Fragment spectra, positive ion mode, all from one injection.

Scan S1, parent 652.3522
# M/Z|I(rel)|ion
652.3553|9|C34H56NO7P2+ (precursor)
635.4496|3|
635.3249|100|C34H53O7P2+
579.2637|24|C30H45O7P2+
559.4258|3|
559.3529|5|
523.2015|14|C26H37O7P2+
467.1386|8|C22H29O7P2+
415.2689|5|
413.2665|42|
381.2959|2|
361.0938|3|
279.1136|2|
271.2080|3|
223.0527|2|
219.1747|6|C15H23O+
163.1121|4|C11H15O+
Call: Tentative composition C34H56NO7P2+. RT = 3.7 min

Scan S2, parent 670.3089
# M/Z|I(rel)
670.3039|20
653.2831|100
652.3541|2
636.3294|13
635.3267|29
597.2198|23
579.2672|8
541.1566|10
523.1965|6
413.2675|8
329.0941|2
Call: Neutral losses: NH3 to 653.2831. Ranked ion formulas (unconfirmed): C32H48NO14+ (64% of fragment height). Top candidate: [M+NH4]+ of C32H44O14. Under C32H48NO14+: fragment formulas: 653.2831 C32H45O14+, 597.2198 C28H37O14+, 541.1566 C24H29O14+, 523.1965 C29H31O9+, 413.2675 C26H37O4+. RT = 3.7 min

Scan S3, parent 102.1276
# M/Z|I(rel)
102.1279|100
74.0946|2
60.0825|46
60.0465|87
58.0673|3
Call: Tentative composition C6H16N+. Some main peaks are unassigned, so the spectrum may be mixed. RT = 3.7 min

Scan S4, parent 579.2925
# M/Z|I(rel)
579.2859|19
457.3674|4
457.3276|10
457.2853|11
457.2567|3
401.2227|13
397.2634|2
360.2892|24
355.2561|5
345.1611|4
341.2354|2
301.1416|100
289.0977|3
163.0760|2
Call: Tentative composition C32H44NaO8+. RT = 3.7 min

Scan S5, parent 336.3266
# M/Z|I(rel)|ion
336.3251|47|C22H42NO+ (precursor)
319.2982|23|C22H39O+
310.3105|100|C20H40NO+
310.2355|2|
310.2184|3|
301.2884|6|C22H37+
293.1926|14|
235.1707|13|
149.1319|2|
135.1143|2|
133.0999|3|
69.0708|2|
55.0566|2|
Call: Tentative composition C22H42NO+. RT = 3.8 min

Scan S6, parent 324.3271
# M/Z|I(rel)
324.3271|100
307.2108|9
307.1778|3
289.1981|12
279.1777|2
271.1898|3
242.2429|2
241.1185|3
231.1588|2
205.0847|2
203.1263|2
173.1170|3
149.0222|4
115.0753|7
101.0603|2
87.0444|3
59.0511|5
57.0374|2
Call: Fragments with one fitting formula: 101.0603 C5H9O2+, 87.0444 C4H7O2+. RT = 3.9 min

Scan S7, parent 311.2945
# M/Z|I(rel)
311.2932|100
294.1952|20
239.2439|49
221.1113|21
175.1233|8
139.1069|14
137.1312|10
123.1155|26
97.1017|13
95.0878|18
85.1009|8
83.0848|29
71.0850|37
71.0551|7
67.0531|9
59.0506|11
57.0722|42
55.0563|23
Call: Likely formula C20H38O2 ([M+H]+, ion C20H39O2+). RT = 3.9 min

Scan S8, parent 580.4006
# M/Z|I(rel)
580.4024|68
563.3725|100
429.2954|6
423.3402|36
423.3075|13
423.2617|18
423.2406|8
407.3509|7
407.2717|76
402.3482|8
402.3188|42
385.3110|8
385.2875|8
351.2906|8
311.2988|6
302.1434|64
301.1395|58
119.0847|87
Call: Neutral losses: NH3 to 563.3725. Fragments with one fitting formula: 119.0847 C9H11+. RT = 3.9 min

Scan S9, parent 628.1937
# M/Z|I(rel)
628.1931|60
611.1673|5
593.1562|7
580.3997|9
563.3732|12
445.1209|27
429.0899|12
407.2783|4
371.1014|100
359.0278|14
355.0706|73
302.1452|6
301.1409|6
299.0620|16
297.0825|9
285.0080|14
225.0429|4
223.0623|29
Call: Reads as siloxane background ion. RT = 3.9 min

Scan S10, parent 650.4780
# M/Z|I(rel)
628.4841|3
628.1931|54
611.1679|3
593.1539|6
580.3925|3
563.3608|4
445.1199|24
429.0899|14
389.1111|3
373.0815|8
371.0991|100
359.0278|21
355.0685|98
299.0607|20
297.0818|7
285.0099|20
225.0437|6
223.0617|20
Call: Reads as siloxane background ion. RT = 3.9 min

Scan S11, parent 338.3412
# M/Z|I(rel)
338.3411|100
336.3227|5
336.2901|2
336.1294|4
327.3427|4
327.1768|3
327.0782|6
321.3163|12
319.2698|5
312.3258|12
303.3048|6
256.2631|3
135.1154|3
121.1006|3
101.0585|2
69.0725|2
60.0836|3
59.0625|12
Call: Tentative composition C22H44NO+. RT = 4.0 min

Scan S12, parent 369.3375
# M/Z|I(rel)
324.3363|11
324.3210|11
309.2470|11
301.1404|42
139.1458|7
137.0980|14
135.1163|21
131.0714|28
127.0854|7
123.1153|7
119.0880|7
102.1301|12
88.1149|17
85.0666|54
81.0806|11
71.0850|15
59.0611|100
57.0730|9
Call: Fragments with one fitting formula: 135.1163 C10H15+, 71.0850 C5H11+, 59.0611 C2H7N2+. RT = 4.0 min

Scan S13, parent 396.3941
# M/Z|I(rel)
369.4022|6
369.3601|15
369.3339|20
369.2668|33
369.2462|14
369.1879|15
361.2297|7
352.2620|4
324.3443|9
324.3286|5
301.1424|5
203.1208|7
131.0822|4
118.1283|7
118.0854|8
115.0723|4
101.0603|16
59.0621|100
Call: Fragments with one fitting formula: 118.0854 C5H12NO2+, 101.0603 C5H9O2+. RT = 4.0 min

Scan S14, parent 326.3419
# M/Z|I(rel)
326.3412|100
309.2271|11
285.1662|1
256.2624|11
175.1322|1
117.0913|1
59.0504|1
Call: Likely formula C21H43NO ([M+H]+, ion C21H44NO+). RT = 4.1 min

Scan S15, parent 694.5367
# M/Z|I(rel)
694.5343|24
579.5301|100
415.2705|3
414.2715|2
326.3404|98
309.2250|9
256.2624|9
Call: Tentative composition C37H77NO8P+. RT = 4.1 min

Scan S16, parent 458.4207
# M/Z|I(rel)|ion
458.4215|14|C27H56NO4+ (precursor)
441.3889|3|
388.3446|7|C22H46NO4+
371.3134|100|C22H43O4+
357.2995|2|
259.1898|18|C14H27O4+
241.1794|8|C14H25O3+
147.0643|5|C6H11O4+
88.1125|20|
Call: Likely formula C27H52O4 ([M+NH4]+, ion C27H56NO4+). Class: Fatty Acyls. RT = 4.2 min.
Ranked candidates for C27H52O4 [M+NH4]+: 1-O-hexadecyl 6-O-pentan-2-yl hexanedioate, CCCCCCCCCCCCCCCCOC(=O)CCCCC(=O)OC(C)CCC, p=0.06; 1-O-hexadecyl 6-O-pentan-3-yl hexanedioate, CCCCCCCCCCCCCCCCOC(=O)CCCCC(=O)OC(CC)CC, p=0.04; none of these, p=0.90

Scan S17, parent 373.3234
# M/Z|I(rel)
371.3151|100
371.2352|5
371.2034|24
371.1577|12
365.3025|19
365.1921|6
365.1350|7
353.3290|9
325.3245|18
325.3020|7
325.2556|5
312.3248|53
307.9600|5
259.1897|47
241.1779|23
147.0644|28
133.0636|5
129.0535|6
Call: Tentative composition C22H43O4+. What was isolated is the M+2 isotope of that ion. RT = 4.2 min

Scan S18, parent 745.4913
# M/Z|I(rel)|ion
745.4911|96|C44H65N4O6+ (precursor)
728.4664|16|C44H62N3O6+
672.4017|3|
219.1737|100|C15H23O+
163.1109|5|C11H15O+
Call: Tentatively CC(C)(C)c1cc(Cn2c(=O)n(Cc3cc(C(C)(C)C)c(O)c(C(C)(C)C)c3)c(=O)n(Cc3cc(C(C)(C)C)c(O)c(C(C)(C)C)c3)c2=O)ccc1O (C44H61N3O6, [M+NH4]+). Class: Benzene and substituted derivatives. RT = 4.2 min.
Ranked candidates for C44H61N3O6 [M+NH4]+: CC(C)(C)c1cc(Cn2c(=O)n(Cc3cc(C(C)(C)C)c(O)c(C(C)(C)C)c3)c(=O)n(Cc3cc(C(C)(C)C)c(O)c(C(C)(C)C)c3)c2=O)ccc1O, p=0.67; none of these, p=0.33

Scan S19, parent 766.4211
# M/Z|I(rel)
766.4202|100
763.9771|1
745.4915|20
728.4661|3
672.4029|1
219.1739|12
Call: Tentative composition C44H61KN3O6+. Another ion of the same compound would help confirm this. RT = 4.2 min

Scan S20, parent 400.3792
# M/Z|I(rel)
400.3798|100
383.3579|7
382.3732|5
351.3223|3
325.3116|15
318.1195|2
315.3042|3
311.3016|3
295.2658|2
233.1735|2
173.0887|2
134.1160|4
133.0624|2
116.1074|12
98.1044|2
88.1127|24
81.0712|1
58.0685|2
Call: Ranked ion formulas (unconfirmed): C24H50NO3+ (39% of fragment height). Top candidate: [M+H]+ of C24H49NO3. Under C24H50NO3+: assigned ions: 325.3116 C21H41O2+, 315.3042 C23H39+, 116.1074 C6H14NO+, 88.1127 C5H14N+. RT = 4.3 min

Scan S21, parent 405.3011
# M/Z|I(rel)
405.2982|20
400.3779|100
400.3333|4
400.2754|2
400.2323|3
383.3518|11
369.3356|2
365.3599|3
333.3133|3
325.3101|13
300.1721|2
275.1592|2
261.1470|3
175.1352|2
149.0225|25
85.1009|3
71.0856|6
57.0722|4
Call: Composition C25H41O4+; not identified further. A better scan would help confirm this. Some main peaks are unassigned, so the spectrum may be mixed. RT = 4.3 min

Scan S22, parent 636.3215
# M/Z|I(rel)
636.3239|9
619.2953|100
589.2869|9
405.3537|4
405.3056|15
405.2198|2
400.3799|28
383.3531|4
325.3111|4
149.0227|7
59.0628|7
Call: Neutral losses: NH3 to 619.2953. Ranked ion formulas (unconfirmed): C33H52NO7P2+ (86% of fragment height). RT = 4.3 min

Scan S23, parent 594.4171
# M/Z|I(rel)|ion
594.4156|67|C37H56NO5+ (precursor)
577.3900|100|C37H53O5+
457.2942|8|C28H41O5+
443.3180|15|
416.3164|42|C26H42NO3+
416.2704|9|
399.3622|5|C28H47O+
399.3398|6|
385.3312|6|C23H45O4+
343.2286|29|C22H31O3+
287.1651|23|C18H23O3+
249.1837|5|C16H25O2+
247.2052|10|C17H27O+
193.1221|10|C12H17O2+
191.1432|17|C13H19O+
135.0802|21|C9H11O+
133.0638|5|C9H9O+
119.0852|94|C9H11+
Call: Tentative composition C37H56NO5+. RT = 4.3 min

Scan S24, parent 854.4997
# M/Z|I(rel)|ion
854.4972|100|C48H73NO10P+ (precursor)
669.4874|90|
530.2303|26|C28H37NO7P+
385.2730|5|
Call: Probably PS 42:11, C48H72NO10P, as [M+H]+. RT = 4.4 min

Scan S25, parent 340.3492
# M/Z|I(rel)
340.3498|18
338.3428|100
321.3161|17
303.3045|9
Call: Composition C22H44NO+; not identified further. Class: Fatty Acyls. What was isolated is the M+2 isotope of that ion. RT = 4.5 min

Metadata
Organism: Mus musculus
Material: retinal tissue
Time: 1 year old
Sex: female
Method: QTOF positive mode
Data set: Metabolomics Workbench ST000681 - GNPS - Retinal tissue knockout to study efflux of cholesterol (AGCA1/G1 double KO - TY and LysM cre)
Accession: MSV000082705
